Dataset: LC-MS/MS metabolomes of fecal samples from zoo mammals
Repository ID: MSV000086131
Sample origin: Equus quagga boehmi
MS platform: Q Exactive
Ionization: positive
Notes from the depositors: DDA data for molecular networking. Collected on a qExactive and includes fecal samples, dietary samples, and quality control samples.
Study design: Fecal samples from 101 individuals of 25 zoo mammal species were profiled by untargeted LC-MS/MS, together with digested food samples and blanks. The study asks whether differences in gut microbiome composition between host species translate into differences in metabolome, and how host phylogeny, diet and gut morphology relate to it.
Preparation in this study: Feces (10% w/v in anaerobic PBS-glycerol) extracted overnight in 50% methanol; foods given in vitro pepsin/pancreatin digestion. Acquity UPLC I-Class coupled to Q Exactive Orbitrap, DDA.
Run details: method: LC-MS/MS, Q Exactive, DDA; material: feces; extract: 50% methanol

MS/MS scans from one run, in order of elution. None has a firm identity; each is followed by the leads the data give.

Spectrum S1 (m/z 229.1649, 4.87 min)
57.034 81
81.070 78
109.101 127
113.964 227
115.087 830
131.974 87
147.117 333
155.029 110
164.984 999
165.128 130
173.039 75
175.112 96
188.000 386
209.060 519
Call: The ion is C10H21N4O2+. A better scan would help confirm this. Much of the strong signal is not assigned to this ion.

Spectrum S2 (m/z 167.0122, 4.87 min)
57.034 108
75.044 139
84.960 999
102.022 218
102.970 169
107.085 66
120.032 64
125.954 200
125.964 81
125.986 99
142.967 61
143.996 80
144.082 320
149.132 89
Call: Probably not a sample metabolite as such: calcium adduct ion, CaC5H7N2O2+. Estimated probability 0.60.

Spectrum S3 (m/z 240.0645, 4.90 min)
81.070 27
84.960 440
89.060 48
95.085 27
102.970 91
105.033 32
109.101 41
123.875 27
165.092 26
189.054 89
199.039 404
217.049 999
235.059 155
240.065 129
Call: Probably not a sample metabolite as such: calcium adduct ion, CaC8H14N3O3+. Estimated probability 0.84.

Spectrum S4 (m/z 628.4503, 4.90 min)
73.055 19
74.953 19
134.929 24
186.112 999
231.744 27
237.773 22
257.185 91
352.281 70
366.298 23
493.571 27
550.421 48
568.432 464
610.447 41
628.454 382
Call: Neutral losses: C2H4O2 to 568.432. Formula candidates: C33H62N3O8+ 0.10. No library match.

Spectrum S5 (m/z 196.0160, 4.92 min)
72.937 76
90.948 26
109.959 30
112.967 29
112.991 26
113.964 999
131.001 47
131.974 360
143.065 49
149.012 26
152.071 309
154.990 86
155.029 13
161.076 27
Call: Probably not a sample metabolite as such: iron adduct ion, FeC6H10N3O+. Estimated probability 0.86.

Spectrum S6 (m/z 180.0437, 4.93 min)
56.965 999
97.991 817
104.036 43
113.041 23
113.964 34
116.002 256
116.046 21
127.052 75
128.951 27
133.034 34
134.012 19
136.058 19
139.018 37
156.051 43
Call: Probably not a sample metabolite as such: calcium adduct ion, CaC6H10N3O+. Estimated probability 0.94.

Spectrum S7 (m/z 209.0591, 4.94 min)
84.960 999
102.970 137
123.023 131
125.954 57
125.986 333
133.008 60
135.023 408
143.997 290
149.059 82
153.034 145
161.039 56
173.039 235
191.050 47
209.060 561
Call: Probably not a sample metabolite as such: calcium adduct ion, CaC8H13N2O2+. A better scan would help confirm this. Estimated probability 0.80.

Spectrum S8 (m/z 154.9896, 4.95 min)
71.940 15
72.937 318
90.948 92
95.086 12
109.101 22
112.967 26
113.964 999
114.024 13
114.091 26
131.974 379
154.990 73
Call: Likely inorganic or metal-containing ion. Estimated probability 0.80.

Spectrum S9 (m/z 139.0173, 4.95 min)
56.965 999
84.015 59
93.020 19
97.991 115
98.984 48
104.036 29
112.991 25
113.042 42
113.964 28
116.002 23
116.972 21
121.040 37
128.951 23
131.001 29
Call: Probably not a sample metabolite as such: calcium adduct ion, CaC4H7N2O+. Estimated probability 0.92.

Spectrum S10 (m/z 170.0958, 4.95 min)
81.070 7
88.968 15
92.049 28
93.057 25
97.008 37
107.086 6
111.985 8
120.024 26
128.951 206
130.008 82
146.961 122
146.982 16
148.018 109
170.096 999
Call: Neutral losses: C6H6 to 92.049. Ion formula probably C12H12N+.

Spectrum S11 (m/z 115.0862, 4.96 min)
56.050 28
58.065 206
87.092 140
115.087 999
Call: Neutral losses: CO to 87.092. Fragment formulas: 87.092 C4H11N2+, 58.065 C3H8N+, 56.050 C3H6N+. [M+H]+ of C5H10N2O; best candidate, uncertain: 1,3-Dimethyl-2-imidazolidinone, CN1CCN(C)C1=O. Estimated probability 0.68.
Candidates for C5H10N2O [M+H]+, with the chance of each: 0.68 1,3-Dimethyl-2-imidazolidinone, CN1CCN(C)C1=O | 0.07 1-methylpiperazin-2-one, CN1CCNCC1=O | 0.25 something else

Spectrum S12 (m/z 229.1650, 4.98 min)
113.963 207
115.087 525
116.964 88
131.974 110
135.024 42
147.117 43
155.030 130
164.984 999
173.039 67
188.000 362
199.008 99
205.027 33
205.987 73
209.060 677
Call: The ion is C10H21N4O2+. A better scan would help confirm this. Much of the strong signal is not assigned to this ion.

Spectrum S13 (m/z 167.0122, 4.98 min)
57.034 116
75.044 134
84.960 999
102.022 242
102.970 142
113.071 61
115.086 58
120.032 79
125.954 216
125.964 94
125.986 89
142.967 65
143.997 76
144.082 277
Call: Probably not a sample metabolite as such: calcium adduct ion, CaC5H7N2O2+. Estimated probability 0.60.

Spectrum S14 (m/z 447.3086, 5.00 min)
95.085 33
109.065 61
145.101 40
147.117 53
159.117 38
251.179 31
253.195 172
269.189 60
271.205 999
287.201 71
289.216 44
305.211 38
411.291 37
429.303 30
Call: Ion C27H43O5+, likely [M+H]+ of C27H42O5; structure open. Class: Steroids and steroid derivatives. Estimated probability 0.84.

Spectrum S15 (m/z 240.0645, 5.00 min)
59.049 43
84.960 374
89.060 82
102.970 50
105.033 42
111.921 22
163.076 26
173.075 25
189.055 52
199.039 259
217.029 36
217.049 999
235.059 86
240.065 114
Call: Probably not a sample metabolite as such: calcium adduct ion, CaC8H14N3O3+. Estimated probability 0.84.

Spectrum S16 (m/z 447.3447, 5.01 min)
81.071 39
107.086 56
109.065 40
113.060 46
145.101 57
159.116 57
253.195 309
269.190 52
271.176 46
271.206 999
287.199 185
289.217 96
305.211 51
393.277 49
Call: Assigned ions: 289.217 C19H29O2+, 287.199 C19H27O2+, 271.206 C19H27O+, 145.101 C11H13+. Ion formula probably C28H47O4+. Estimated probability 0.58.

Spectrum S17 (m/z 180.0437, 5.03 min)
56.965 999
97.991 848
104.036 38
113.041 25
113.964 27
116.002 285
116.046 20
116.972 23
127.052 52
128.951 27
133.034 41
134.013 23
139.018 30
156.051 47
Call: Probably not a sample metabolite as such: calcium adduct ion, CaC6H10N3O+. Estimated probability 0.94.

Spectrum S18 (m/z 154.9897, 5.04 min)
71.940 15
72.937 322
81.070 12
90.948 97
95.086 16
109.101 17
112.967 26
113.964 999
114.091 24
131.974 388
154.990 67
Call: Likely inorganic or metal-containing ion. Estimated probability 0.80.

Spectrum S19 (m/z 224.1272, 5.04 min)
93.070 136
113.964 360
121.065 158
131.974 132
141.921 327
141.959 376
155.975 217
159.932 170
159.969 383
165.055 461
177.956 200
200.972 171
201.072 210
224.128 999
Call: Neutral losses: C3H9N to 165.055. Ion formula probably C12H18NO3+. The call may need more than this one scan. Much of the strong signal is not assigned to this ion.

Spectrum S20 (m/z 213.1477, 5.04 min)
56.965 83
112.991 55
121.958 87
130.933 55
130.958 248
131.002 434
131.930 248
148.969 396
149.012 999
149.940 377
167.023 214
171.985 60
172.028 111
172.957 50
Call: The ion is C12H21O3+. A better scan would help confirm this. Much of the strong signal is not assigned to this ion.

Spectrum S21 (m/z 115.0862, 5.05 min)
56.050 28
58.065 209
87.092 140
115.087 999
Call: Neutral losses: CO to 87.092. Assigned ions: 87.092 C4H11N2+, 58.065 C3H8N+, 56.050 C3H6N+. [M+H]+ of C5H10N2O; best candidate, uncertain: 1,3-Dimethyl-2-imidazolidinone, CN1CCN(C)C1=O. Estimated probability 0.68.
Candidates for C5H10N2O [M+H]+, with the chance of each: 0.68 1,3-Dimethyl-2-imidazolidinone, CN1CCN(C)C1=O | 0.07 1-methylpiperazin-2-one, CN1CCNCC1=O | 0.25 something else

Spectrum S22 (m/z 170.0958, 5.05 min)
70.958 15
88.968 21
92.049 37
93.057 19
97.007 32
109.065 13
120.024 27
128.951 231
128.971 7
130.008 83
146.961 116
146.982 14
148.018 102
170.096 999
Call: Neutral losses: C6H6 to 92.049. Ion formula probably C12H12N+.

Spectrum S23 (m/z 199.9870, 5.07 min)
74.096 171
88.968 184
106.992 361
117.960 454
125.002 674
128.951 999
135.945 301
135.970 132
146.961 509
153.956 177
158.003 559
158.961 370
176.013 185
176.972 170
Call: Probably not a sample metabolite as such: iron adduct ion, FeC5H8N2O3+. Estimated probability 0.95.

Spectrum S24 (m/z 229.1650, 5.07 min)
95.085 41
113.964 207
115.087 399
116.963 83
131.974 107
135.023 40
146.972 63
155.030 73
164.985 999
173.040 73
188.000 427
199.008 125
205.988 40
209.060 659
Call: The ion is C10H21N4O2+. A better scan would help confirm this. Much of the strong signal is not assigned to this ion.

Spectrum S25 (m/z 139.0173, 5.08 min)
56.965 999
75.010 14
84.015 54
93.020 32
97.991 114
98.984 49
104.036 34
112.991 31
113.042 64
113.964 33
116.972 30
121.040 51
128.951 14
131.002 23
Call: Probably not a sample metabolite as such: calcium adduct ion, CaC4H7N2O+. Estimated probability 0.92.

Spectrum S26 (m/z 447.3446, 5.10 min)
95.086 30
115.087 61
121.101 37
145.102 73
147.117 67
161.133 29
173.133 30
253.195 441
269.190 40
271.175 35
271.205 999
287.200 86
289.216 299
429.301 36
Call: Fragments: 289.216 C19H29O2+, 287.200 C19H27O2+, 271.205 C19H27O+, 147.117 C11H15+, 145.102 C11H13+. Ion formula probably C28H47O4+. Estimated probability 0.58.

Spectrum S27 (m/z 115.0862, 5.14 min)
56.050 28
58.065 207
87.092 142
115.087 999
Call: Neutral losses: CO to 87.092. Fragments: 87.092 C4H11N2+, 58.065 C3H8N+, 56.050 C3H6N+. [M+H]+ of C5H10N2O; best candidate, uncertain: 1,3-Dimethyl-2-imidazolidinone, CN1CCN(C)C1=O. Estimated probability 0.68.
Candidates for C5H10N2O [M+H]+, with the chance of each: 0.68 1,3-Dimethyl-2-imidazolidinone, CN1CCN(C)C1=O | 0.07 1-methylpiperazin-2-one, CN1CCNCC1=O | 0.25 something else

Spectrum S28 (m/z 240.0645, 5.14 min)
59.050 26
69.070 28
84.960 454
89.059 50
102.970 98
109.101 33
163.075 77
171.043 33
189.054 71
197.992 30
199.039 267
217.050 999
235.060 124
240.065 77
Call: Probably not a sample metabolite as such: calcium adduct ion, CaC8H14N3O3+. Estimated probability 0.84.

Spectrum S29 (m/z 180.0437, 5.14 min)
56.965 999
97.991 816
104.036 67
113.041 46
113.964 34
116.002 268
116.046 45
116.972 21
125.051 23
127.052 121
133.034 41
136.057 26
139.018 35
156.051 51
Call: Probably not a sample metabolite as such: calcium adduct ion, CaC6H10N3O+. Estimated probability 0.94.
